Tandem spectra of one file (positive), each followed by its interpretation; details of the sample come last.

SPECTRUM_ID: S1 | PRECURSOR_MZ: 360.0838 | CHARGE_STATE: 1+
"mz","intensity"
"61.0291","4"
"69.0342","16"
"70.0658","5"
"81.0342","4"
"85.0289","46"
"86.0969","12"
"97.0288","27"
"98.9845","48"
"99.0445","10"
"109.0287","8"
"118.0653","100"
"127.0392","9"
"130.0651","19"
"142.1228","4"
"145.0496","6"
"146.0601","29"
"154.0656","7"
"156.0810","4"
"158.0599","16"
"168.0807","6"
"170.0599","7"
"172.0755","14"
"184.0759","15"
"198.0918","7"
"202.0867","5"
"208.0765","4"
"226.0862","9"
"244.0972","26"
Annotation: Tentatively iglu#2, O=P(O)(O)OC1C(O)C(CO)OC(n2ccc3ccccc32)C1O or a related isomer (C14H18NO8P, [M+H]+). Estimated probability 0.52. Eluted at 369 s.
Fragment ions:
  m/z 69.0342 C4H5O+
  m/z 70.0658 C4H8N+
  m/z 85.0289 C4H5O2+
  m/z 86.0969 C5H12N+
  m/z 97.0288 C5H5O2+
  m/z 98.9845 H4O4P+
  m/z 99.0445 C5H7O2+
  m/z 109.0287 C6H5O2+
  m/z 118.0653 C8H8N+
  m/z 127.0392 C6H7O3+
  m/z 130.0651 C9H8N+
  m/z 142.1228 C8H16NO+
  m/z 145.0496 C6H9O4+
  m/z 146.0601 C9H8NO+
  m/z 154.0656 C11H8N+
  m/z 158.0599 C10H8NO+
  m/z 168.0807 C12H10N+
  m/z 170.0599 C11H8NO+
  m/z 172.0755 C11H10NO+
  m/z 184.0759 C12H10NO+
  m/z 198.0918 C13H12NO+
  m/z 202.0867 C12H12NO2+
Possible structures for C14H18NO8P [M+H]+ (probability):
  29% iglu#2, O=P(O)(O)OC1C(O)C(CO)OC(n2ccc3ccccc32)C1O
  3% O=P(O)(O)OCC1OC(n2ccc3ccccc32)C(O)C(O)C1O (in silico)
  68% other

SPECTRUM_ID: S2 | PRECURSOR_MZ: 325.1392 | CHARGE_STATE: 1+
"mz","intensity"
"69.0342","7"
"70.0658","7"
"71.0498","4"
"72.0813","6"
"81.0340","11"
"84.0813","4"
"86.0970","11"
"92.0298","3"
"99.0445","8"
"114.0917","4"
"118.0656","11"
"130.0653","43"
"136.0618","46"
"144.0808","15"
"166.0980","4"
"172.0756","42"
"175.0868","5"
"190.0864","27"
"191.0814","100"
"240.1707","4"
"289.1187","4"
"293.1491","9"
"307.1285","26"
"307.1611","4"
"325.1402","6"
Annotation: [M+H]+ of C15H20N2O6, probably Quinoxalinedione + 2Methyl +, Cc1cc2[nH]c(=O)c(=O)n(CC(O)C(O)C(O)CO)c2cc1C. Estimated probability 0.76. Eluted at 371 s.
Fragment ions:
  m/z 69.0342 C4H5O+
  m/z 70.0658 C4H8N+
  m/z 71.0498 C4H7O+
  m/z 72.0813 C4H10N+
  m/z 81.0340 C5H5O+
  m/z 84.0813 C5H10N+
  m/z 86.0970 C5H12N+
  m/z 99.0445 C5H7O2+
  m/z 114.0917 C6H12NO+
  m/z 118.0656 C8H8N+
  m/z 130.0653 C9H8N+
  m/z 136.0618 C4H10NO4+
  m/z 144.0808 C10H10N+
  m/z 172.0756 C11H10NO+
  m/z 175.0868 C10H11N2O+
  m/z 190.0864 C11H12NO2+
  m/z 191.0814 C10H11N2O2+
  m/z 325.1402 C15H21N2O6+ precursor
Possible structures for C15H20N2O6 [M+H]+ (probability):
  76% Quinoxalinedione + 2Methyl +, Cc1cc2[nH]c(=O)c(=O)n(CC(O)C(O)C(O)CO)c2cc1C
  5% CC1NC(=O)c2ccccc2N(CC(O)C(O)C(O)CO)C1=O
  19% other

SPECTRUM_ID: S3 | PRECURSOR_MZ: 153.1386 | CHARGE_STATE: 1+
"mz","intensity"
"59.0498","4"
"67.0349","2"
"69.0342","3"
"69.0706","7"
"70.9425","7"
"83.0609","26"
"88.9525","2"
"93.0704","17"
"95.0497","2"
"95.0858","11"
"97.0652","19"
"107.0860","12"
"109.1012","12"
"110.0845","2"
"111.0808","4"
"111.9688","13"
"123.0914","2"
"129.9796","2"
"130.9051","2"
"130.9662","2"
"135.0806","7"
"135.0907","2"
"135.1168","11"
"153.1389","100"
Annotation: Best ion formula, uncertain: C9H17N2+. This spectrum alone may not be enough to confirm it. Estimated probability 0.65. Eluted at 380 s.
Fragment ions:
  m/z 69.0706 C5H9+ loss of C4H8N2
  m/z 83.0609 C4H7N2+ loss of C5H10
  m/z 93.0704 C7H9+ loss of C2H8N2
  m/z 95.0858 C7H11+ loss of C2H6N2
  m/z 107.0860 C8H11+ loss of CH6N2
  m/z 109.1012 C8H13+ loss of CH4N2
  m/z 123.0914 C7H11N2+ loss of C2H6
  m/z 153.1389 C9H17N2+ precursor

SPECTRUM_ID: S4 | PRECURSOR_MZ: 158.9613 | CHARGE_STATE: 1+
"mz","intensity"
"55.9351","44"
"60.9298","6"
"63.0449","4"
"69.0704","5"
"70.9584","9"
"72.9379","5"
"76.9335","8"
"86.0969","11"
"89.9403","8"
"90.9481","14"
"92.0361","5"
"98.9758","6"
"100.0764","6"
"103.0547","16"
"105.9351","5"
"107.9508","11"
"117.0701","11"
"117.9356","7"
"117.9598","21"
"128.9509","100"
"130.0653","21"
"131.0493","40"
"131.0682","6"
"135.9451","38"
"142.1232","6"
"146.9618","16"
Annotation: Likely inorganic or metal-containing ion. Estimated probability 0.80. Eluted at 381 s.

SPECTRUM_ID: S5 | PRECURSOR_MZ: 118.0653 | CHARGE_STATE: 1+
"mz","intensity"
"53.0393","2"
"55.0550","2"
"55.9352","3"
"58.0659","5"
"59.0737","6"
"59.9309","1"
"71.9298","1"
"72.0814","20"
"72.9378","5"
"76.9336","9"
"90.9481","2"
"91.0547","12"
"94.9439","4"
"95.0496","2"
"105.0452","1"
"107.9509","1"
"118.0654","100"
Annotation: Composition C8H8N+; not identified further. A better scan would help confirm this. Eluted at 384 s.

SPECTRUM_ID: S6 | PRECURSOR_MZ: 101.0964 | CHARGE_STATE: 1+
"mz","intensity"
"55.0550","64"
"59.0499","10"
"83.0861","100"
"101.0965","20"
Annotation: Likely formula C6H12O ([M+H]+, ion C6H13O+). Estimated probability 0.74. Eluted at 385 s.
Fragment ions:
  m/z 55.0550 C4H7+ loss of C2H6O
  m/z 59.0499 C3H7O+ loss of C3H6
  m/z 83.0861 C6H11+ loss of H2O
  m/z 101.0965 C6H13O+ precursor

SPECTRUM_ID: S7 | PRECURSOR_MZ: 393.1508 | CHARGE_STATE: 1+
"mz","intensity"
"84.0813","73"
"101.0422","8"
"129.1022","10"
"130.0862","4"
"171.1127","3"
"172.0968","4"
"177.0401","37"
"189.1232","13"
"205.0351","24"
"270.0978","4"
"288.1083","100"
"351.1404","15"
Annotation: Likely formula C16H28N2O5S2 ([M+H]+, ion C16H29N2O5S2+). Estimated probability 0.99. Eluted at 386 s.
Fragment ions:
  m/z 84.0813 C5H10N+
  m/z 101.0422 C5H9S+
  m/z 129.1022 C6H13N2O+
  m/z 130.0862 C6H12NO2+
  m/z 177.0401 C7H13OS2+
  m/z 189.1232 C8H17N2O3+
  m/z 205.0351 C8H13O2S2+

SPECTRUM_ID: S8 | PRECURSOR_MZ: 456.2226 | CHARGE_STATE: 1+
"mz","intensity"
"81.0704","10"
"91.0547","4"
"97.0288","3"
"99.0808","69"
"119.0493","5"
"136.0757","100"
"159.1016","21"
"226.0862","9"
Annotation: Best ion formula, uncertain: C22H34NO9+. This ion alone may not settle the call. Estimated probability 0.67. Eluted at 391 s.
Fragment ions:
  m/z 81.0704 C6H9+
  m/z 99.0808 C6H11O+
  m/z 119.0493 C8H7O+
  m/z 136.0757 C8H10NO+
  m/z 159.1016 C8H15O3+
  m/z 226.0862 C14H12NO2+

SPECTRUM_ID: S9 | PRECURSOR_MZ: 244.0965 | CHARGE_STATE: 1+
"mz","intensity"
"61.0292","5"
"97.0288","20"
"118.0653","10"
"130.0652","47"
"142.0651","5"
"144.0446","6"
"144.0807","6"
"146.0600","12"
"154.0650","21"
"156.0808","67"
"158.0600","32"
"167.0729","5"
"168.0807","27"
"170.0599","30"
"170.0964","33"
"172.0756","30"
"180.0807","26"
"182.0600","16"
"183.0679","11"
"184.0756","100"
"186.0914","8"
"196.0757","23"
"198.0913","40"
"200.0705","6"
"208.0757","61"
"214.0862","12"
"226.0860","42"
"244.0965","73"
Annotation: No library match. No confident formula. Precursor loses H2O to 226.0860, 2 H2O to 208.0757, CH2O2 to 198.0913, C2H4O2 to 184.0756. Fragments with one fitting formula: 158.0600 C10H8NO+, 156.0808 C11H10N+, 146.0600 C9H8NO+, 144.0807 C10H10N+, 142.0651 C10H8N+, 130.0652 C9H8N+, 118.0653 C8H8N+, 97.0288 C5H5O2+. Possible markers: 130.0652 (indole methylene). Eluted at 392 s.

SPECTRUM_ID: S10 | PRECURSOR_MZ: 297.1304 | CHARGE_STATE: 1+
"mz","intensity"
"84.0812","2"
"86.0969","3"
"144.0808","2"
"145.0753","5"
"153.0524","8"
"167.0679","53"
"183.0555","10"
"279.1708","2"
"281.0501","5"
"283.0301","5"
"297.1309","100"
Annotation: Tentatively ascr#7, CC(CCC=CC(=O)O)OC1OC(C)C(O)CC1O or a related isomer (C13H22O6, [M+Na]+). A better scan would help confirm this. Estimated probability 0.57. Eluted at 396 s.
Fragment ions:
  m/z 153.0524 C6H10NaO3+
  m/z 167.0679 C7H12NaO3+
  m/z 297.1309 C13H22NaO6+ precursor
Possible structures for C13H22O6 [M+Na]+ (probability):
  18% ascr#7, CC(CCC=CC(=O)O)OC1OC(C)C(O)CC1O
  5% oscr#7, CC1OC(OCCCCC=CC(=O)O)C(O)CC1O
  77% other

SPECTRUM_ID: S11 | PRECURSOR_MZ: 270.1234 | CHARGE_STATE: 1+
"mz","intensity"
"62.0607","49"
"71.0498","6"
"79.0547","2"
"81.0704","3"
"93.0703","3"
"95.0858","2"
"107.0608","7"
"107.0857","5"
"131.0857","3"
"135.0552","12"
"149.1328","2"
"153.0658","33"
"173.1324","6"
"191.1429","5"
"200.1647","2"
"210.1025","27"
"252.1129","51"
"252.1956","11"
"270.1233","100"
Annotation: Likely formula C15H15N3O2 ([M+H]+, ion C15H16N3O2+). Estimated probability 0.84. Eluted at 405 s.
Fragment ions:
  m/z 62.0607 C2H8NO+
  m/z 71.0498 C4H7O+
  m/z 79.0547 C6H7+
  m/z 81.0704 C6H9+
  m/z 93.0703 C7H9+
  m/z 95.0858 C7H11+
  m/z 107.0608 C6H7N2+
  m/z 107.0857 C8H11+
  m/z 131.0857 C10H11+
  m/z 135.0552 C7H7N2O+
  m/z 153.0658 C7H9N2O2+
  m/z 210.1025 C13H12N3+ loss of C2H4O2
  m/z 270.1233 C15H16N3O2+ precursor

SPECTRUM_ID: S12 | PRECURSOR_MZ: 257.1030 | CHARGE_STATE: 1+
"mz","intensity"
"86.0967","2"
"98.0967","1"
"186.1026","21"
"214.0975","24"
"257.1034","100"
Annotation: [M+H]+ of C13H12N4O2; best candidate, uncertain: Lumiflavin, Cc1cc2nc3c(O)nc(=O)nc-3n(C)c2cc1C. Likely class: Pteridines and derivatives. Estimated probability 0.63. Eluted at 417 s.
Fragment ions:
  m/z 186.1026 C11H12N3+ loss of C2HNO2
  m/z 214.0975 C12H12N3O+ loss of HNCO
  m/z 257.1034 C13H13N4O2+ precursor
Possible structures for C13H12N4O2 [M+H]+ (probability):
  63% Lumiflavin, Cc1cc2nc3c(O)nc(=O)nc-3n(C)c2cc1C
  37% other

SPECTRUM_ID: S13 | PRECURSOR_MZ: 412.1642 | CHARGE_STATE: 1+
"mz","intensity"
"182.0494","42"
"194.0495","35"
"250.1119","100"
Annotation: Likely formula C17H25N5O5S ([M+H]+, ion C17H26N5O5S+). Likely class: Purine nucleosides. Estimated probability 0.88. Eluted at 432 s.
Possible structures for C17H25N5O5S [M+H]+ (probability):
  21% CSc1nc(NCC=C(C)C)c2ncn(C3OC(CO)C(O)C(O)C3O)c2n1 (in silico)
  79% other

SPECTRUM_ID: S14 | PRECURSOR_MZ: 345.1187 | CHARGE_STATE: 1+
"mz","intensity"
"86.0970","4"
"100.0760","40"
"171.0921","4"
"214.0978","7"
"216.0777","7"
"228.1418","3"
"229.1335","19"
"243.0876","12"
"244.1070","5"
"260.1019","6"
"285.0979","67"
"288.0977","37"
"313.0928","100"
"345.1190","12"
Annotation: Likely formula C16H16N4O5 ([M+H]+, ion C16H17N4O5+). Eluted at 435 s.

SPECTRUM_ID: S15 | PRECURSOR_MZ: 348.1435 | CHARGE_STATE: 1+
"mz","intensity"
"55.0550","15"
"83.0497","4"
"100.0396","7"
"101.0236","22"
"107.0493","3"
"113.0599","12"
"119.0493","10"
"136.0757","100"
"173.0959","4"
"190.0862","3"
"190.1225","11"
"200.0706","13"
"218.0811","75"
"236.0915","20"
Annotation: Best ion formula, uncertain: C18H22NO6+. Estimated probability 0.87. Eluted at 436 s.
Fragment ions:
  m/z 55.0550 C4H7+
  m/z 100.0396 C4H6NO2+
  m/z 101.0236 C4H5O3+
  m/z 113.0599 C6H9O2+
  m/z 119.0493 C8H7O+
  m/z 136.0757 C8H10NO+
  m/z 190.1225 C12H16NO+
  m/z 200.0706 C12H10NO2+
  m/z 218.0811 C12H12NO3+
  m/z 236.0915 C12H14NO4+

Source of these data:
Organism: Caenorhabditis elegans
Acquired on: Q Exactive HF
Run details: method: MS2 acquisition: top5; material: spent medium (exo-metabolome); genotype: wild type (N2)
Data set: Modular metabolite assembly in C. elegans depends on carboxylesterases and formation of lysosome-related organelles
